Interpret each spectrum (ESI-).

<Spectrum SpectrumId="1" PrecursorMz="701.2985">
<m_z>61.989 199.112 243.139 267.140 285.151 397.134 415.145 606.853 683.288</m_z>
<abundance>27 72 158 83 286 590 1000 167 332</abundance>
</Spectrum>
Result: Mass differences fit H2O to 683.288. Formula candidates: C33H49O16- 0.80. If right, neutral C33H50O16, [M-H]-. Assuming C33H49O16-: main product ions: 683.288 C33H47O15-, 415.145 C15H27O13-, 397.134 C15H25O12-, 285.151 C18H21O3-, 267.140 C18H19O2-, 243.139 C16H19O2-, 199.112 C14H15O-. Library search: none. Retention 4.1 min. Energy setting: 30.

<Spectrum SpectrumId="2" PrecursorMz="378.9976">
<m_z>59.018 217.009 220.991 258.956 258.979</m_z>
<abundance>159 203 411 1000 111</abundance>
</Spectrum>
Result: Reads as inorganic or metal-containing ion. A better scan would help confirm this. (p = 0.72). Retention 4.2 min. Energy setting: 30.

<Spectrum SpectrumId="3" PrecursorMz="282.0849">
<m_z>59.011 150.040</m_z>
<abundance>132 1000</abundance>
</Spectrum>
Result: Ion C10H12N5O5-, likely [M-H]- of C10H13N5O5; structure open. (p = 0.87). Retention 4.2 min. Energy setting: 30.
Chance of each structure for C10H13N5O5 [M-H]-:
- 13% Guanosine, Nc1nc2c(ncn2C2OC(CO)C(O)C2O)c(=O)[nH]1
- 7% Crotonoside, Nc1nc(O)nc2c1ncn2C1OC(CO)C(O)C1O
- 5% 9-pentofuranosyl-9H-purin-6-amine 1-oxide, N=c1c2ncn(C3OC(CO)C(O)C3O)c2ncn1O
- 75% something else

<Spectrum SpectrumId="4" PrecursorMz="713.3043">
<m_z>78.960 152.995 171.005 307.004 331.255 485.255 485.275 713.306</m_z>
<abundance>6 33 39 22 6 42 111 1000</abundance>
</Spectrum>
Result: Formula candidates: C38H50O11P- 0.28; C27H54O19P- 0.20. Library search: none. Retention 4.2 min. Energy setting: 30.

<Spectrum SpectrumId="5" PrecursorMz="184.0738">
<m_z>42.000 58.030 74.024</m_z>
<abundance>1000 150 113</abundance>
<assignment>"CNO-" "C2H4NO-" "C2H4NO2-"</assignment>
</Spectrum>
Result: Tentative composition C7H10N3O3-. Class: Carboxylic acids and derivatives. (p = 0.68). Retention 4.2 min. Energy setting: 30.
Chance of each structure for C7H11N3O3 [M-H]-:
- 10% N#CCCC(N)C(=O)NCC(=O)O (in silico)
- 3% NC1=NC(C(=O)NCC(=O)O)CC1 (in silico)
- 87% something else

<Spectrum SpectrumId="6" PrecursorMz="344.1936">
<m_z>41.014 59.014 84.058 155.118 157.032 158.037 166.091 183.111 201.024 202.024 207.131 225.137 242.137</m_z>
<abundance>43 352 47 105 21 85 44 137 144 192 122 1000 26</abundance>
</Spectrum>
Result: Small ions: 59.014 C2H3O2-. No confident formula. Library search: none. The spectrum may be mixed. Retention 4.2 min. Energy setting: 30.

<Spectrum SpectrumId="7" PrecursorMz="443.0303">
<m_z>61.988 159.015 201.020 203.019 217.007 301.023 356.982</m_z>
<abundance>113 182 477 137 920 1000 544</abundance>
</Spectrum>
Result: No confident formula. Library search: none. Retention 4.3 min. Energy setting: 30.

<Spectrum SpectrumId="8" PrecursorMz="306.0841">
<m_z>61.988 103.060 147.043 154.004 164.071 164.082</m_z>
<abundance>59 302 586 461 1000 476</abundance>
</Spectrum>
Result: Formula candidates: C12H20NO4S2- 0.36; C11H16NO9- 0.21. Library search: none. Retention 4.3 min. Energy setting: 30.

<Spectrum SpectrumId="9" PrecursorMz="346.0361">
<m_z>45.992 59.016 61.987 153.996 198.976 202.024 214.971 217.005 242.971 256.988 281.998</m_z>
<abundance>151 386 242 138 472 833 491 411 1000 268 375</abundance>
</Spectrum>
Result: Small ions: 59.016 C2H3O2-. No confident formula. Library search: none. Retention 4.3 min. Energy setting: 30.

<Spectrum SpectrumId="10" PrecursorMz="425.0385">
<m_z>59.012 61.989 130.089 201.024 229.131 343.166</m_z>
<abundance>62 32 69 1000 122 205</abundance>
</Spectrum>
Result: Small ions: 130.089 C6H12NO2-, 59.012 C2H3O2-. No confident formula. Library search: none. Retention 4.3 min. Energy setting: 30.

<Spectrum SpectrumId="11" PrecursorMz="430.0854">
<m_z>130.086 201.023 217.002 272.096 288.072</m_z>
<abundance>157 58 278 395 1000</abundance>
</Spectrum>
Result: Formula candidates: C12H21N3O12P- 0.17; C17H21NO10P- 0.08. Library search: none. Retention 4.3 min. Energy setting: 30.

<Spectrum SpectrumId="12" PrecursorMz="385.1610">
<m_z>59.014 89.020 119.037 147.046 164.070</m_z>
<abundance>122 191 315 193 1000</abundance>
<assignment>"C2H3O2-" "" "" "C9H7O2-" "C9H10NO2-"</assignment>
</Spectrum>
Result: Tentative composition C17H25N2O8-. (p = 0.59). Retention 4.3 min. Energy setting: 30.

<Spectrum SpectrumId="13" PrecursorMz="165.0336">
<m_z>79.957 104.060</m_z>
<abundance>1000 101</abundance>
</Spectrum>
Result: Reads as inorganic or metal-containing ion. A better scan would help confirm this. (p = 0.77) The spectrum may be mixed. Retention 4.3 min. Energy setting: 30.

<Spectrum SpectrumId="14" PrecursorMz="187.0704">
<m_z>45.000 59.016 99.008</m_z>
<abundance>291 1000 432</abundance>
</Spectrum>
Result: Tentative composition C7H11N2O4-. A better scan would help confirm this. Some main peaks are unassigned, so the spectrum may be mixed. Retention 4.4 min. Energy setting: 30.

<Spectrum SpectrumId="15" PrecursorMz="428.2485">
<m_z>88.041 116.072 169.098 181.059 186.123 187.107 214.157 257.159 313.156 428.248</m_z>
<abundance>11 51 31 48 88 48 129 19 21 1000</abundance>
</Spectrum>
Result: Small ions: 116.072 C5H10NO2-, 88.041 C3H6NO2-. No confident formula. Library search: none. Retention 4.4 min. Energy setting: 30.

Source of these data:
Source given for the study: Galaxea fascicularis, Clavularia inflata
Mass spectrometer: ABI Sciex 6600 TripleTOF
Method: HILIC, negative mode
Treatment: control (27 °C)
Material: whole coral holobiont
Time: 72 h
Sample: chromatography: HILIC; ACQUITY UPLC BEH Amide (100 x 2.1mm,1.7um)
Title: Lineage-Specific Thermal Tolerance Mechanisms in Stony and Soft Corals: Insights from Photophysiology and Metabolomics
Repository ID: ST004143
